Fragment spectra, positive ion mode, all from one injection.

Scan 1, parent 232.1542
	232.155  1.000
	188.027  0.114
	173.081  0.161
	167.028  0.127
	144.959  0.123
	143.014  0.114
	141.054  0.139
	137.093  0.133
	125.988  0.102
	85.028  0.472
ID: Ion formula probably C11H22NO4+. Elutes at 84 s.

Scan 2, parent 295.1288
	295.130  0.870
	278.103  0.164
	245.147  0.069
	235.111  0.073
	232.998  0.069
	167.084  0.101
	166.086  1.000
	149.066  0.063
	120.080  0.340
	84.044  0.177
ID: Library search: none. No confident formula. Precursor loses C5H7NO3 to 166.086. Fragments with one fitting formula: 166.086 C9H12NO2+, 84.044 C4H6NO+. Possible markers: 84.044 (glutamate or glutamine fragment). Elutes at 103 s.

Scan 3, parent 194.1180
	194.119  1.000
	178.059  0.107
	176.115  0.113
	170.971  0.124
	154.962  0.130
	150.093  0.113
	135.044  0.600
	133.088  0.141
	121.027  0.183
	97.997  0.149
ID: Ion formula probably C11H16NO2+. Elutes at 84 s.

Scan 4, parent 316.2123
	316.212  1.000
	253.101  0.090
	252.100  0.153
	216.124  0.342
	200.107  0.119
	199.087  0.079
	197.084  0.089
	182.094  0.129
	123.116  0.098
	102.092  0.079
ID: Ion formula probably C16H30NO5+. A better scan would help confirm this. Elutes at 102 s.

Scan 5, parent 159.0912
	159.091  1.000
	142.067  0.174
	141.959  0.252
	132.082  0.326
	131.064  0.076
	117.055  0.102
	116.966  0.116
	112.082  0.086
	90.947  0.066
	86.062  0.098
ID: Ion formula C10H11N2+; adduct and structure open. A better scan would help confirm this. Elutes at 91 s.

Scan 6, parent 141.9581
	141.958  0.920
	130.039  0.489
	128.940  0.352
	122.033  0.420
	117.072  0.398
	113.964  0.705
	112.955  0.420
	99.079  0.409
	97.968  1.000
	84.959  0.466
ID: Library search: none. No confident formula. Precursor loses CO to 113.964, CO2 to 97.968. Elutes at 88 s.

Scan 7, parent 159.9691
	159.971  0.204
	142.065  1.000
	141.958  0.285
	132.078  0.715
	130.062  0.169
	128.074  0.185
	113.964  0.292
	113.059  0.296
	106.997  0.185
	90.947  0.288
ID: Ion formula probably C4H2NO4S+. A better scan would help confirm this. Elutes at 88 s.

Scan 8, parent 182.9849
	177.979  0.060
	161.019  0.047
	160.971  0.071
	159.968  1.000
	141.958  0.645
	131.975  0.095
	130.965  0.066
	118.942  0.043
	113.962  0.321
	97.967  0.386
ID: Reads as inorganic or metal-containing ion. Confidence 0.80. Elutes at 73 s.

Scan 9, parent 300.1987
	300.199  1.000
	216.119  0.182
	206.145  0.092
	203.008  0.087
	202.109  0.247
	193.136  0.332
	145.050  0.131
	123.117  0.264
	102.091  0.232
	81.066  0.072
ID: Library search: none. No confident formula. Fragments with one fitting formula: 123.117 C9H15+, 102.091 C5H12NO+. Elutes at 127 s.

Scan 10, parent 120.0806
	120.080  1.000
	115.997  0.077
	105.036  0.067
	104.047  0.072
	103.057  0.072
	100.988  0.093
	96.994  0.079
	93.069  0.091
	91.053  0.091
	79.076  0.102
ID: Ion formula C8H10N+; adduct and structure open. Elutes at 74 s.

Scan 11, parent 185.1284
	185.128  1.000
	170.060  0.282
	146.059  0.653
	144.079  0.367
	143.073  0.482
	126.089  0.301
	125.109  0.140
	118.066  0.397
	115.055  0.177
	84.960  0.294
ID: Ion formula probably C9H17N2O2+. A better scan would help confirm this. Much of the strong signal is not assigned to this ion. Elutes at 93 s.

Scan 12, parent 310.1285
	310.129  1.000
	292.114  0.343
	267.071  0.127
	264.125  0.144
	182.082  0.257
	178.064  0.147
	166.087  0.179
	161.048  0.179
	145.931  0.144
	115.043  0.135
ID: Ion formula probably C15H20NO6+. Elutes at 79 s.

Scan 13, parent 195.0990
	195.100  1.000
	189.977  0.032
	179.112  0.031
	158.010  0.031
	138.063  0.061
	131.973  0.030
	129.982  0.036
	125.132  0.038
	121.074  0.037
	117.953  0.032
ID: Ion formula probably C9H16NaO3+. A better scan would help confirm this. Elutes at 101 s.

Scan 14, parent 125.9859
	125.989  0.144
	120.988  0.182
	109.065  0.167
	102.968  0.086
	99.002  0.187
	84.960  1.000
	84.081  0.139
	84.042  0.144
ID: Reads as inorganic or metal-containing ion. Confidence 0.80. Elutes at 133 s.

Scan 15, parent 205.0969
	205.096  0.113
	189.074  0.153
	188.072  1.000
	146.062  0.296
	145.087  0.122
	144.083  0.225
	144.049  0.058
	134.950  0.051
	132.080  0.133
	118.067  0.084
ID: Ion formula C11H13N2O2+; adduct and structure open. A better scan would help confirm this. Elutes at 83 s.

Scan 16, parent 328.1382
	328.138  0.086 = precursor
	311.124  0.048
	310.128  1.000 = C15H20NO6+ (loss of H2O)
	292.119  0.171 = C15H18NO5+ (loss of 2 H2O)
	282.128  0.044
	264.121  0.112
	189.169  0.039
	166.095  0.063
	132.080  0.071 = C9H10N+
	120.085  0.058
ID: Ion formula probably C15H22NO7+. Confidence 0.55. Elutes at 75 s.

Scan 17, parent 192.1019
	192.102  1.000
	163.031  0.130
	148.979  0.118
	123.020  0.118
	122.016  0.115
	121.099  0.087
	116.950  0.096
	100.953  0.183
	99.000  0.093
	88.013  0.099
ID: Ion formula probably C11H14NO2+. A better scan would help confirm this. Elutes at 124 s.

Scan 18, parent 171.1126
	171.113  0.222 = precursor
	155.088  0.073
	154.086  0.725 = C8H12NO2+ (loss of NH3)
	154.062  0.061
	147.033  0.070
	132.045  0.049
	131.932  0.048
	127.090  0.049
	126.091  1.000 = C7H12NO+ (loss of CH3NO)
	115.054  0.041
ID: [M+H]+ of C8H14N2O2, probably Levetiracetam, CCC(C(N)=O)N1CCCC1=O. A better scan would help confirm this. Confidence 0.88. Elutes at 94 s.
Chance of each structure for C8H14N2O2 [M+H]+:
Levetiracetam, CCC(C(N)=O)N1CCCC1=O, p=0.88
something else, p=0.12

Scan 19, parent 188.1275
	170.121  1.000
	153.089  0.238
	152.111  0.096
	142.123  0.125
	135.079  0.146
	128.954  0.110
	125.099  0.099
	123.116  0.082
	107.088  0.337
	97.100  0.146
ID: Ion formula probably C9H18NO3+. Elutes at 130 s.

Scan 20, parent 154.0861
	154.085  0.161 = precursor
	152.063  0.094
	143.042  0.115
	140.035  0.101
	132.048  0.234
	127.095  0.063
	126.091  1.000 = C7H12NO+ (loss of CO)
	123.048  0.063
	113.965  0.107
	95.084  0.067
ID: Ion formula C8H12NO2+; adduct and structure open. A better scan would help confirm this. Confidence 0.92. Elutes at 96 s.
Chance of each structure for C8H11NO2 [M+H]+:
2-(3-methylbut-2-en-2-yl)-4H-1,3-oxazol-5-one, CC(C)=C(C)C1=NCC(=O)O1, p=0.22
something else, p=0.78

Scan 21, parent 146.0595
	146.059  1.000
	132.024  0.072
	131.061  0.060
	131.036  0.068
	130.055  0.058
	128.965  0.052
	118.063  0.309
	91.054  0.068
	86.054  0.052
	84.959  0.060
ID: Ion formula C9H8NO+; adduct and structure open. A better scan would help confirm this. Elutes at 88 s.

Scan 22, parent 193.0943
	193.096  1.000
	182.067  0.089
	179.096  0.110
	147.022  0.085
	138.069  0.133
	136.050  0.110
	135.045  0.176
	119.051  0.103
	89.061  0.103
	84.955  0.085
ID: Ion formula probably C8H14N2NaO2+. A better scan would help confirm this. Elutes at 89 s.

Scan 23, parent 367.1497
	367.149  0.369 = precursor
	350.143  0.218
	349.138  1.000 = C17H21N2O6+ (loss of H2O)
	331.127  0.141 = C17H19N2O5+ (loss of 2 H2O)
	276.127  0.143
	229.096  0.501 = C13H13N2O2+
	188.070  0.399 = C11H10NO2+
	168.081  0.153 = C12H10N+
	146.059  0.301 = C9H8NO+
	144.082  0.164
ID: Likely 1-beta-D-Glucopyranosyl-L-tryptophan, NC(Cc1cn(C2OC(CO)C(O)C(O)C2O)c2ccccc12)C(=O)O or a close isomer (C17H22N2O7, [M+H]+). Confidence 0.80. Elutes at 94 s.
Chance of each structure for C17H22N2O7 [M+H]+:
Tryptophan 2-C-mannoside, NC(Cc1c(C2OC(CO)C(O)C(O)C2O)[nH]c2ccccc12)C(=O)O, p=0.30
1-beta-D-Glucopyranosyl-L-tryptophan, NC(Cc1cn(C2OC(CO)C(O)C(O)C2O)c2ccccc12)C(=O)O, p=0.22
O=C(O)C1Cc2c([nH]c3ccccc23)C(C(O)C(O)C(O)C(O)CO)N1, p=0.03
something else, p=0.45

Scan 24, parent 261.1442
	261.144  1.000 = precursor
	244.119  0.200
	235.051  0.044
	198.109  0.098
	176.981  0.043
	142.049  0.053 = C6H8NO3+
	132.102  0.676 = C6H14NO2+
	130.051  0.122
	86.096  0.404 = C5H12N+
	84.044  0.138 = C4H6NO+
ID: [M+H]+ of C11H20N2O5; a weak lead is gamma-Glutamylleucine, CC(C)CC(NC(=O)CCC(N)C(=O)O)C(=O)O or something close to it. Class: Carboxylic acids and derivatives. A better scan would help confirm this. Confidence 0.54. Elutes at 98 s.
Chance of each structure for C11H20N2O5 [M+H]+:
gamma-Glutamylleucine, CC(C)CC(NC(=O)CCC(N)C(=O)O)C(=O)O, p=0.39
gamma-Glu-Ile, CCC(C)C(NC(=O)CCC(N)C(=O)O)C(=O)O, p=0.27
2-[[(4S)-4-amino-4-carboxybutanoyl]amino]hexanoic acid, CCCCC(NC(=O)CCC(N)C(=O)O)C(=O)O, p=0.03
something else, p=0.31

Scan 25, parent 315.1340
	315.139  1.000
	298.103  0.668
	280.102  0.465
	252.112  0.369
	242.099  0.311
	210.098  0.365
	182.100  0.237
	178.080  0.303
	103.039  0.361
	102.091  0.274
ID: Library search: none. No confident formula. Fragments with one fitting formula: 103.039 C4H7O3+. Elutes at 103 s.

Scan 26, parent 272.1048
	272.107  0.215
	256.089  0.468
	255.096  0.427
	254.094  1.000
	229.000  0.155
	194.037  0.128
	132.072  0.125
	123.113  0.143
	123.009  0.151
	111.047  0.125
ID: Ion formula probably C13H19ClNO3+. A better scan would help confirm this. Elutes at 126 s.

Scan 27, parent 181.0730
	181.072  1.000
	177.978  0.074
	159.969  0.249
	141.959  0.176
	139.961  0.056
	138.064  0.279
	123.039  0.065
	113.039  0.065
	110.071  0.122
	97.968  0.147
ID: Reads as inorganic or metal-containing ion. A better scan would help confirm this. Confidence 0.78. Elutes at 89 s.

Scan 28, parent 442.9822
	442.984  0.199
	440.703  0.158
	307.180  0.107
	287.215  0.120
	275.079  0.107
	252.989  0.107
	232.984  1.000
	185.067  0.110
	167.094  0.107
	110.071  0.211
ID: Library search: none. Formula candidates: C10H13N4O10P2S+, score 0.32. Fragments with one fitting formula: 110.071 C5H8N3+. Possible markers: 110.071 (histidine immonium). Elutes at 118 s.

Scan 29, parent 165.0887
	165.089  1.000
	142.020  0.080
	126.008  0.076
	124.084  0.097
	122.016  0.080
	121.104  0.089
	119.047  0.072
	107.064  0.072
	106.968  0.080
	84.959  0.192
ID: Ion formula probably C8H14NaO2+. This ion alone may not settle the call. Elutes at 126 s.

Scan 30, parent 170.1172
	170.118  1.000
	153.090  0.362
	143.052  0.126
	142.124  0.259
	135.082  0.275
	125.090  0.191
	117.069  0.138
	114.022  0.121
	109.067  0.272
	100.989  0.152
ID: Ion formula probably C9H16NO2+. Elutes at 130 s.

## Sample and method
Organism or sample type: Homo sapiens
Mass spectrometer: maXis 4G
Preparation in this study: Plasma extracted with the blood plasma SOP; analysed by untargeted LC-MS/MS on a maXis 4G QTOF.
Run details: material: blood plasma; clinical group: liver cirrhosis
Project: Nobel twin study blood plasma
